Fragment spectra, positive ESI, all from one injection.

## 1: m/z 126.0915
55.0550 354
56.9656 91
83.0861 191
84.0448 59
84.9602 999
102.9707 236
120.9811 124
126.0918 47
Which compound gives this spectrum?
Composition C7H12NO+; not identified further. Much of the strong signal is not assigned to this ion. Retention 2.9 min.

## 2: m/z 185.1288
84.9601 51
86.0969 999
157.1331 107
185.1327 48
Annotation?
Ion formula probably C9H17N2O2+. A better scan would help confirm this. (p = 0.81). Retention 2.8 min.
Peak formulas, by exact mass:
- 86.0969: C5H12N+ (loss of C4H5NO2)
- 157.1331: C8H17N2O+ (loss of CO)

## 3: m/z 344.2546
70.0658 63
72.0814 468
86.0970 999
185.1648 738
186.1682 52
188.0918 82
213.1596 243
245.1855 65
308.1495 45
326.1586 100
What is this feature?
Tentatively Val-Leu-Ile, CCC(C)C(NC(=O)C(CC(C)C)NC(=O)C(N)C(C)C)C(=O)O or a related isomer (C17H33N3O4, [M+H]+). (p = 0.52). Retention 2.8 min.
Peak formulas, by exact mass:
- 70.0658: C4H8N+
- 72.0814: C4H10N+
- 86.0970: C5H12N+
- 185.1648: C10H21N2O+
- 188.0918: C8H14NO4+
- 213.1596: C11H21N2O2+
- 245.1855: C12H25N2O3+ (loss of C5H9NO)
Candidates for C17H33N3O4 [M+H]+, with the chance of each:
- 6% Val-Ile-Ile, CCC(C)C(NC(=O)C(NC(=O)C(N)C(C)C)C(C)CC)C(=O)O
- 4% Val-Ile-Leu, CCC(C)C(NC(=O)C(N)C(C)C)C(=O)NC(CC(C)C)C(=O)O
- 3% Val-Leu-Ile, CCC(C)C(NC(=O)C(CC(C)C)NC(=O)C(N)C(C)C)C(=O)O
- 87% other

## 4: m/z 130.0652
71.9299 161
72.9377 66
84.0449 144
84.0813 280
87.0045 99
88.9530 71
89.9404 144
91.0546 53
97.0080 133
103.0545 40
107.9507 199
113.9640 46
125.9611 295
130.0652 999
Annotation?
Ion formula probably C9H8N+. Much of the strong signal is not assigned to this ion. Retention 2.8 min.

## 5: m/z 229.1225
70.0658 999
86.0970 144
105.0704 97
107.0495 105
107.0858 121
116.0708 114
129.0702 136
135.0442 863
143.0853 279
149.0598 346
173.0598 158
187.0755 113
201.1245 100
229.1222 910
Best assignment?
Precursor loses C3H6 to 187.0755, C4H8 to 173.0598. Small ions: 143.0853 C11H11+, 129.0702 C10H9+, 107.0858 C8H11+, 107.0495 C7H7O+, 105.0704 C8H9+, 86.0970 C5H12N+, 70.0658 C4H8N+. Often a marker: 70.0658 (proline immonium); isomers are possible. Retention 3.0 min.

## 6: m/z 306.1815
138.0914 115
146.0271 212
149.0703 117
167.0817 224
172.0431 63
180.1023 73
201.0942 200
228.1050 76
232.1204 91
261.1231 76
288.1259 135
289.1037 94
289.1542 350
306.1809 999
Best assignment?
Ion formula probably C16H24N3O3+. A better scan would help confirm this. (p = 0.80). Retention 2.9 min.
Peak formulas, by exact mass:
- 138.0914: C8H12NO+
- 149.0703: C8H9N2O+
- 167.0817: C8H11N2O2+
- 180.1023: C10H14NO2+
- 232.1204: C13H16N2O2+•
- 261.1231: C14H17N2O3+ (loss of C2H7N)
- 289.1542: C16H21N2O3+ (loss of NH3)
- 306.1809: precursor

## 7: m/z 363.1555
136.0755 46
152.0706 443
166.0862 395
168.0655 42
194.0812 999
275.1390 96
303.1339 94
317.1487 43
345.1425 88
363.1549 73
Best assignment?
Ion formula probably C18H23N2O6+. (p = 0.50). Retention 2.9 min.
Peak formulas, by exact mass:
- 136.0755: C8H10NO+
- 152.0706: C8H10NO2+
- 166.0862: C9H12NO2+
- 168.0655: C8H10NO3+
- 194.0812: C10H12NO3+
- 275.1390: C15H19N2O3+ (loss of C3H4O3)
- 303.1339: C16H19N2O4+ (loss of C2H4O2)
- 363.1549: precursor

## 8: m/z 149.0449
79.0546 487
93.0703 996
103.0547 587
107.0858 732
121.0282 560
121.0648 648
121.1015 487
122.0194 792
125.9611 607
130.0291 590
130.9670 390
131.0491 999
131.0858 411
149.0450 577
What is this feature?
Small ions: 79.0546 C6H7+. Retention 2.9 min.

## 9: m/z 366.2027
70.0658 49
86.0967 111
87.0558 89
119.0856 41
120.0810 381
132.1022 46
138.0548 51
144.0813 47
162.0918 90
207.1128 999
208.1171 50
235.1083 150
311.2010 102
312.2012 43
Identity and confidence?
C18H28N3O5+; most likely C18H27N3O5 as [M+H]+. No structure assigned. Class: Polypeptides. (p = 0.97). Retention 3.0 min.
Peak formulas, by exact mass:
- 70.0658: C4H8N+
- 86.0967: C5H12N+
- 87.0558: C3H7N2O+
- 119.0856: C9H11+
- 120.0810: C8H10N+
- 132.1022: C6H14NO2+
- 138.0548: C7H8NO2+
- 144.0813: C10H10N+
- 162.0918: C10H12NO+
- 207.1128: C11H15N2O2+
- 235.1083: C12H15N2O3+
Candidates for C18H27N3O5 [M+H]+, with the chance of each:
- 20% Ser-Phe-Leu, CC(C)CC(NC(=O)C(Cc1ccccc1)NC(=O)C(N)CO)C(=O)O
- 14% Ser-Phe-Ile, CCC(C)C(NC(=O)C(Cc1ccccc1)NC(=O)C(N)CO)C(=O)O
- 66% other

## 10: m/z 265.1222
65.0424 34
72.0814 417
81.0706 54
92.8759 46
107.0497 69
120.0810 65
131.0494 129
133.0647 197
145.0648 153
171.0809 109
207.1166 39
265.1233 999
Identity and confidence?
Small ions: 120.0810 C8H10N+, 107.0497 C7H7O+, 81.0706 C6H9+, 72.0814 C4H10N+. Often a marker: 120.0810 (phenylalanine immonium); isomers are possible. Retention 2.8 min.

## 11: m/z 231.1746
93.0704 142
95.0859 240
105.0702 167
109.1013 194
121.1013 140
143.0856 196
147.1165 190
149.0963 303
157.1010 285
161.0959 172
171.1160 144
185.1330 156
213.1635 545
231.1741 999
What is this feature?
Precursor loses H2O to 213.1635, C2H6O to 185.1330. Small ions: 157.1010 C12H13+, 149.0963 C10H13O+, 147.1165 C11H15+, 143.0856 C11H11+, 121.1013 C9H13+, 109.1013 C8H13+, 105.0702 C8H9+, 95.0859 C7H11+, 93.0704 C7H9+. Retention 2.9 min.

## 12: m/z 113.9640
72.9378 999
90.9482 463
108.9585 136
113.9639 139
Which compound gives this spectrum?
Likely iron adduct ion: FeC2H4NO+. (p = 0.97). Retention 3.0 min.

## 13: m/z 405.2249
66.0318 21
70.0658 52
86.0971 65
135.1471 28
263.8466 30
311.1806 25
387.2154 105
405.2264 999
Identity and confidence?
Precursor loses H2O to 387.2154. Small ions: 86.0971 C5H12N+, 70.0658 C4H8N+. Often a marker: 86.0971 (leucine or isoleucine immonium), 70.0658 (proline immonium); isomers are possible. Retention 2.8 min.

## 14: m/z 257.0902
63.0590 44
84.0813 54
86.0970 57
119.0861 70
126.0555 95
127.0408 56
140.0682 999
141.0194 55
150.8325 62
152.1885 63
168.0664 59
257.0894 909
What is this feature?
Ion formula probably C12H14N2NaO3+. Another ion of the same compound would help confirm this. Retention 2.9 min.

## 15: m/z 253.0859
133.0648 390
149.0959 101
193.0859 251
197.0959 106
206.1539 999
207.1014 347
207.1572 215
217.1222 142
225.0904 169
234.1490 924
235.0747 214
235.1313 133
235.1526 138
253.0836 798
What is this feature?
Ion formula probably C16H13O3+. Another ion of the same compound would help confirm this. Retention 3.0 min.

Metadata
Source: Rattus norvegicus
MS platform: Q Exactive
Latitude and longitude as deposited: 42.06 N, 87.67 W
Material: feces
Method: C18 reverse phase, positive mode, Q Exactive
Extract: methanol-water methanol-water (1:1)
Strain: Sprague Dawley
Time: time point 2
Treatment: control diet
Dataset: ONR Primary - Stool and Plasma
Accession: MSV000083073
